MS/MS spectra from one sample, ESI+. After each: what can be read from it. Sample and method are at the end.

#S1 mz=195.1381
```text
93.0699 52 = C7H9+
95.0856 47 = C7H11+
107.0855 50 = C8H11+ (loss of C4H8O2)
109.1012 53 = C8H13+ (loss of C4H6O2)
121.1012 47 = C9H13+ (loss of C3H6O2)
135.1167 69 = C10H15+ (loss of C2H4O2)
149.1326 65 = C11H17+ (loss of CH2O2)
153.1274 42 = C10H17O+ (loss of C2H2O)
163.0390 100
195.1381 99 = C12H19O2+ precursor
```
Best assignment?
The ion is C12H19O2+. Retention 509 s.

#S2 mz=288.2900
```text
81.0701 2 = C6H9+
85.1014 3 = C6H13+
88.0758 10 = C4H10NO+
95.0857 3 = C7H11+
106.0863 24 = C4H12NO2+
109.1013 2 = C8H13+
116.0707 4
207.1749 2
239.1638 2
288.2898 100 = C17H38NO2+ precursor
```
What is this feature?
Tentative composition C17H38NO2+. Retention 541 s.
Ranked candidates for C17H34O2 [M+NH4]+: Methyl hexadecanoate, CCCCCCCCCCCCCCCC(=O)OC, p=0.30; FA 17:0, CCCCCCCCCCCCCCCCC(=O)O, p=0.15; not listed, p=0.55

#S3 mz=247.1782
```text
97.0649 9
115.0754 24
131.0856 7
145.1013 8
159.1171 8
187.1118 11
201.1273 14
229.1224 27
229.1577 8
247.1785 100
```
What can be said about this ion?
By mass alone: 97.0649 C6H9O+. Retention 511 s.

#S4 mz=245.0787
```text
85.0650 78 = C5H9O+
143.0852 39 = C11H11+
157.1011 71
185.0962 57
185.1326 51
209.1326 74
227.1075 63
227.1432 97
228.0757 46 = C12H13NaO3+•
245.0788 100 = C12H14NaO4+ precursor
```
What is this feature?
Tentative composition C12H14NaO4+. A better scan would help confirm this. Retention 542 s.

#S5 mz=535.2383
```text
87.0441 46 = C4H7O2+
105.0546 8 = C4H9O3+
107.0854 4 = C8H11+
155.0703 100 = C8H11O3+
158.1544 5
173.0809 26 = C8H13O4+
191.0914 8 = C8H15O5+
241.1064 7 = C12H17O5+
259.1179 18 = C12H19O6+
277.1280 10 = C12H21O7+
```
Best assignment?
Likely CC(O)CC(=O)OC(C)CC(=O)OC(C)CC(=O)OC(C)CC(=O)OC(C)CC(=O)OC(C)CC(=O)O (C24H38O13, [M+H]+). Retention 487 s.
Ranked candidates for C24H38O13 [M+H]+: CC(O)CC(=O)OC(C)CC(=O)OC(C)CC(=O)OC(C)CC(=O)OC(C)CC(=O)OC(C)CC(=O)O, p=0.71; not listed, p=0.29

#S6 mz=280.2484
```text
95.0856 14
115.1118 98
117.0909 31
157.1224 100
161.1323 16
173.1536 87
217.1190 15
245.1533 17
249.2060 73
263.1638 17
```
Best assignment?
Tentative composition C14H34NO4+. This spectrum alone may not be enough to confirm it. Some main peaks are unassigned, so the spectrum may be mixed. Retention 484 s.

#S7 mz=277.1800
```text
97.0649 13 = C6H9O+
109.0649 22 = C7H9O+
121.1012 25 = C9H13+
123.0804 36 = C8H11O+
149.0961 13 = C10H13O+
213.1637 22 = C16H21+ (loss of CH2O2 + H2O)
231.1744 54 = C16H23O+ (loss of CH2O2)
259.1333 12
259.1695 21 = C17H23O2+ (loss of H2O)
277.1797 100 = C17H25O3+ precursor
```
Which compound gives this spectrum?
[M+H]+ of C17H24O3; best candidate, uncertain: 13-Keto-8(14)-Podocarpen-18-oic acid, CC1(C(=O)O)CCCC2(C)C3CCC(=O)C=C3CCC12. Retention 483 s.
Ranked candidates for C17H24O3 [M+H]+: 13-Keto-8(14)-Podocarpen-18-oic acid, CC1(C(=O)O)CCCC2(C)C3CCC(=O)C=C3CCC12, p=0.58; CC1(C(=O)O)CCC2C(CCC3=CC(=O)CCC32C)C1, p=0.04; CC(C)=C1CC(C)(C(=O)O)C23CCCC12CC(=O)CC3, p=0.03; not listed, p=0.35

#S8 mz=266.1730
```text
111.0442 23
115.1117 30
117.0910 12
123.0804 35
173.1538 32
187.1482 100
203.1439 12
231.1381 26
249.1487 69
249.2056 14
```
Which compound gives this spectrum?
The ion is C13H25NNaO3+. This ion alone may not settle the call. Retention 500 s.

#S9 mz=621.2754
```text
81.0702 6 = C6H9+
83.0494 6 = C5H7O+
87.0443 34 = C4H7O2+
95.0492 7 = C6H7O+
155.0702 100 = C8H11O3+
173.0808 15 = C8H13O4+
191.0919 9 = C8H15O5+
241.1073 10 = C12H17O5+
259.1173 13 = C12H19O6+
592.4323 5
```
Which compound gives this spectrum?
[M+H]+ of C28H44O15; best candidate, uncertain: CC(O)CC(=O)OC(C)CC(=O)OC(C)CC(=O)OC(C)CC(=O)OC(C)CC(=O)OC(C)CC(=O)OC(C)CC(=O)O. Retention 532 s.
Ranked candidates for C28H44O15 [M+H]+: CC(O)CC(=O)OC(C)CC(=O)OC(C)CC(=O)OC(C)CC(=O)OC(C)CC(=O)OC(C)CC(=O)OC(C)CC(=O)O, p=0.62; not listed, p=0.38

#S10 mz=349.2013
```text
93.0699 15 = C7H9+
95.0855 18 = C7H11+
107.0856 16 = C8H11+
119.0856 15 = C9H11+
123.0804 12 = C8H11O+
151.0752 13 = C9H11O2+
285.1852 21 = C19H25O2+ (loss of CH2O2 + H2O)
313.1796 18 = C20H25O3+ (loss of 2 H2O)
331.1889 34
349.1997 100 = C20H29O5+ precursor
```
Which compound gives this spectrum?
Ion C20H29O5+, likely [M+H]+ of C20H28O5; structure open. Retention 498 s.

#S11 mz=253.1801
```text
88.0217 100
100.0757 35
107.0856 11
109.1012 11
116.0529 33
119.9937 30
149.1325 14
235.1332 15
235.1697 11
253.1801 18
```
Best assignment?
The ion is C15H25O3+. Some main peaks are unassigned, so the spectrum may be mixed. Retention 509 s.

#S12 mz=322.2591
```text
93.0698 18 = C7H9+
107.0855 17 = C8H11+
109.1013 17 = C8H13+
119.0855 20 = C9H11+
133.1012 17 = C10H13+
171.1379 100 = C10H19O2+
201.1275 29
259.1699 34
287.1644 52
305.1748 57
```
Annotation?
Ion C16H36NO5+, likely [M+NH4]+ of C16H32O5; structure open. Retention 520 s.
Ranked candidates for C16H32O5 [M+NH4]+: 2-[2-(2-ethoxyethoxy)ethoxy]ethyl octanoate, CCCCCCCC(=O)OCCOCCOCCOCC, p=0.27; not listed, p=0.73

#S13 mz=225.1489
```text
95.0856 27 = C7H11+
107.0856 24 = C8H11+
121.1013 23 = C9H13+
147.1169 32 = C11H15+ (loss of C2H6O3)
165.1105 23
169.0860 41 = C9H13O3+ (loss of C4H8)
180.1747 100
207.1380 65 = C13H19O2+ (loss of H2O)
207.1575 90
225.1482 27 = C13H21O3+ precursor
```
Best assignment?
Ion C13H21O3+, likely [M+H]+ of C13H20O3; structure open. A better scan would help confirm this. Retention 494 s.

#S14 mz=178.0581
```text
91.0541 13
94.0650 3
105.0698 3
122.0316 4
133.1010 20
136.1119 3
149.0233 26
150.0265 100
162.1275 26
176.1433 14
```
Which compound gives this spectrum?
Neutral losses: C2H4 to 150.0265. Retention 538 s.

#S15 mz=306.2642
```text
95.0856 5 = C7H11+
99.0806 4 = C6H11O+
109.1012 5 = C8H13+
145.1223 100 = C8H17O2+
149.0962 5 = C10H13O+
183.1744 5
233.1900 8
271.1694 6
289.1822 9
289.2363 7
```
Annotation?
Tentative composition C16H36NO4+. Retention 560 s.

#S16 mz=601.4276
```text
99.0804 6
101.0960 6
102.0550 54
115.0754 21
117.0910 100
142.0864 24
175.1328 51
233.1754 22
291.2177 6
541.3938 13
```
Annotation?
By mass alone: 142.0864 C7H12NO2+, 117.0910 C6H13O2+, 115.0754 C6H11O2+, 102.0550 C4H8NO2+, 101.0960 C6H13O+, 99.0804 C6H11O+. Retention 518 s.

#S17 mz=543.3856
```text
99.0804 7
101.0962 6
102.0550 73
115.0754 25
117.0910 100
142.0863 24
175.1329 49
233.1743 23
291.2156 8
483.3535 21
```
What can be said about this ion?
By mass alone: 142.0863 C7H12NO2+, 117.0910 C6H13O2+, 115.0754 C6H11O2+, 102.0550 C4H8NO2+, 101.0962 C6H13O+, 99.0804 C6H11O+. Tentative formulas, best first: C25H55N2O10+ (score 0.08, explains 91%). Retention 482 s.

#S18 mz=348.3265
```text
91.0543 39 = C7H7+
95.0855 6 = C7H11+
121.1012 5 = C9H13+
143.0704 9
256.2635 22 = C16H34NO+ (loss of C7H8)
277.2166 8
295.2262 16
331.1016 6
331.1894 13
348.3262 100 = C23H42NO+ precursor
```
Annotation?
Ion C23H42NO+, likely [M]+ of C23H42NO; structure open. Likely class: Benzene and substituted derivatives. A better scan would help confirm this. Retention 541 s.

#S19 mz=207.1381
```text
119.0856 26 = C9H11+ (loss of C4H8O2)
133.0649 35 = C9H9O+ (loss of C4H10O)
133.1012 27 = C10H13+ (loss of C3H6O2)
134.0682 60
147.0805 43 = C10H11O+ (loss of C3H8O)
147.1167 31 = C11H15+ (loss of C2H4O2)
161.0962 29 = C11H13O+ (loss of C2H6O)
161.1326 27 = C12H17+ (loss of CH2O2)
189.1275 32 = C13H17O+ (loss of H2O)
207.1380 100 = C13H19O2+ precursor
```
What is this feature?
Ion C13H19O2+, likely [M+H]+ of C13H18O2; structure open. Retention 511 s.

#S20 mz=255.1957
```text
95.0856 53 = C7H11+
98.9842 100
107.0856 40 = C8H11+
109.1013 56 = C8H13+
121.1012 62 = C9H13+
123.0805 34 = C8H11O+
135.1169 37 = C10H15+
191.1794 38 = C14H23+ (loss of CH2O2 + H2O)
214.2530 43
237.1851 70 = C15H25O2+ (loss of H2O)
```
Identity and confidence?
Ion C15H27O3+, likely [M+H]+ of C15H26O3; structure open. Retention 560 s.

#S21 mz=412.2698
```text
95.0856 24 = C7H11+
147.1168 53 = C11H15+
163.1119 39 = C11H15O+
165.1274 34 = C11H17O+
171.1017 29 = C9H15O3+
225.1639 27 = C17H21+
289.1804 100
299.2008 24 = C20H27O2+
305.1750 60
331.1908 33 = C20H27O4+ (loss of C2H11NO2)
```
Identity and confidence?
The ion is C22H38NO6+. Retention 548 s.

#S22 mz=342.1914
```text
123.0804 16 = C8H11O+
139.0753 15 = C8H11O2+
140.0528 21
149.0962 13 = C10H13O+
171.1017 41 = C9H15O3+
177.0910 21 = C11H13O2+
205.0859 15
223.0966 100 = C12H15O4+
241.1069 16 = C12H17O5+
307.1905 17
```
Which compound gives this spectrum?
Ion C17H28NO6+, likely [M+NH4]+ of C17H24O6; structure open. Retention 533 s.

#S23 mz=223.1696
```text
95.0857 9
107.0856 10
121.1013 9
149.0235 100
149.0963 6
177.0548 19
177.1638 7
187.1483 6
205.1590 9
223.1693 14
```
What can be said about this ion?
The ion is C14H23O2+. Some main peaks are unassigned, so the spectrum may be mixed. Retention 556 s.

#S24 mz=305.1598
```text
111.0077 3
129.0182 100 = C5H5O4+
139.0026 10
147.0287 3
157.0132 18 = C6H5O5+
185.0809 37 = C9H13O4+
203.0908 2
228.1958 5
287.1640 1
287.2006 2
```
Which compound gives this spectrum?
Tentatively 1,3-Dibutyl citrate, CCCCOC(=O)CC(O)(CC(=O)OCCCC)C(=O)O or a related isomer (C14H24O7, [M+H]+). Likely class: Carboxylic acids and derivatives. Retention 516 s.

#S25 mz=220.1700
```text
100.0758 23 = C5H10NO+
105.0699 8 = C8H9+
119.0856 15 = C9H11+
123.0442 2
147.0805 22 = C10H11O+ (loss of C4H11N)
160.1207 2
174.1361 2
178.0941 1
179.1067 22
220.1701 100 = C14H22NO+ precursor
```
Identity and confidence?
Ion C14H22NO+, likely [M+H]+ of C14H21NO; structure open. A better scan would help confirm this. Retention 552 s.

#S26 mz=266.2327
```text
97.1012 8 = C7H13+
101.0962 5 = C6H13O+
107.0729 8
108.0809 4
115.1118 100 = C7H15O+
117.0910 25 = C6H13O2+
173.1537 81 = C10H21O2+ (loss of C3H11NO2)
231.1953 2
249.1521 2
249.2062 50 = C13H29O4+ (loss of NH3)
```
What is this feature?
Likely Tri(propylene glycol) butyl ether, CCCCOCC(C)OCC(C)OCC(C)O (C13H28O4, [M+NH4]+). Likely class: Organooxygen compounds. Retention 487 s.
Ranked candidates for C13H28O4 [M+NH4]+: Tri(propylene glycol) butyl ether, CCCCOCC(C)OCC(C)OCC(C)O, p=0.71; 3-[3-(3-butoxypropoxy)propoxy]propan-1-ol, CCCCOCCCOCCCOCCCO, p=0.08; not listed, p=0.21

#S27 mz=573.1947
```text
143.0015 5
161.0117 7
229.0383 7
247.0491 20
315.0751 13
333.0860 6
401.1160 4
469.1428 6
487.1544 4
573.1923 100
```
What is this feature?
Tentative composition C24H38KO13+. This ion alone may not settle the call. Retention 486 s.

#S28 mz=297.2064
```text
81.0701 38 = C6H9+
95.0855 57 = C7H11+
107.0856 42 = C8H11+
109.1012 52 = C8H13+
135.1168 44 = C10H15+
145.1012 41 = C11H13+
154.1227 100
171.1493 60
175.1482 73 = C13H19+
279.1958 51 = C17H27O3+ (loss of H2O)
```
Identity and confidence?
The ion is C17H29O4+. Retention 523 s.

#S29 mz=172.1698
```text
116.1070 23 = C6H14NO+ (loss of C4H8)
130.1590 22 = C8H20N+ (loss of C2H2O)
172.1696 100 = C10H22NO+ precursor
```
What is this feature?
Ion C10H22NO+, likely [M+H]+ of C10H21NO; structure open. Likely class: Carboxylic acids and derivatives. Retention 501 s.
Ranked candidates for C10H21NO [M+H]+: N,N-Dibutylacetamide, CCCCN(CCCC)C(C)=O, p=0.39; not listed, p=0.61

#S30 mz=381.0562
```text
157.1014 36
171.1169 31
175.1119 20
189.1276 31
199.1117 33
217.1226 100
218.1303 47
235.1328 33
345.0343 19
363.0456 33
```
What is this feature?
Neutral losses: H2O to 363.0456, 2 H2O to 345.0343. Tentative formulas, best first: C15H18BrN4O3+ (score 0.53, explains 94%); C18H18ClO5S+ (score 0.19, explains 94%). Top candidate: [M+H]+ of C15H17BrN4O3. If C15H18BrN4O3+: peaks explained: 363.0456 C15H16BrN4O2+, 345.0343 C15H14BrN4O+, 189.1276 C13H17O+, 175.1119 C12H15O+, 171.1169 C13H15+, 157.1014 C12H13+. Retention 539 s.

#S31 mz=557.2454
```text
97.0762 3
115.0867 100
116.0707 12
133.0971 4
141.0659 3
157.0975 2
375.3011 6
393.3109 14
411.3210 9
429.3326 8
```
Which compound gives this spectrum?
By mass alone: 116.0707 C5H10NO2+, 115.0867 C5H11N2O+. Retention 534 s.

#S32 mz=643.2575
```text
195.0627 36 = C8H12NaO4+
213.0733 12 = C8H14NaO5+
281.0995 58 = C12H18NaO6+
299.1100 16 = C12H20NaO7+
367.1363 33 = C16H24NaO8+
385.1466 16 = C16H26NaO9+
453.1728 16 = C20H30NaO10+
471.1834 10 = C20H32NaO11+
539.2094 9 = C24H36NaO12+
643.2568 100 = C28H44NaO15+ precursor
```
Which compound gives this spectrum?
Likely CC(O)CC(=O)OC(C)CC(=O)OC(C)CC(=O)OC(C)CC(=O)OC(C)CC(=O)OC(C)CC(=O)OC(C)CC(=O)O (C28H44O15, [M+Na]+). Likely class: Carboxylic acids and derivatives. Retention 530 s.
Ranked candidates for C28H44O15 [M+Na]+: CC(O)CC(=O)OC(C)CC(=O)OC(C)CC(=O)OC(C)CC(=O)OC(C)CC(=O)OC(C)CC(=O)OC(C)CC(=O)O, p=0.80; not listed, p=0.20

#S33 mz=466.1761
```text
83.0493 8 = C5H7O+
95.0859 1
107.0859 1
147.1170 1
175.0159 2
260.9924 1
337.0239 51 = C11H15O8P2+
393.0865 100 = C15H23O8P2+ (loss of C4H11N)
431.1974 2
449.1489 18 = C19H31O8P2+ (loss of NH3)
```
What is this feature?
Tentative composition C19H34NO8P2+. This ion alone may not settle the call. Retention 508 s.

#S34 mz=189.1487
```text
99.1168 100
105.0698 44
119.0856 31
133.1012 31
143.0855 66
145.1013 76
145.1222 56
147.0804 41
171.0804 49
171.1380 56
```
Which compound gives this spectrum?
Ion C10H21O3+, likely [M+H]+ of C10H20O3; structure open. Retention 503 s.

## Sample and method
Source given for the study: environmental samples
MS platform: Q Exactive
Preparation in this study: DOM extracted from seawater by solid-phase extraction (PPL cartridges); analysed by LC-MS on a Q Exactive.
Sample metadata: method: Q Exactive LC-MS; material: coral reef seawater dissolved organic matter; setting: coral reef; extract: solid-phase extraction (PPL)
Title: DOM - Curacao Coral Reef
Tags: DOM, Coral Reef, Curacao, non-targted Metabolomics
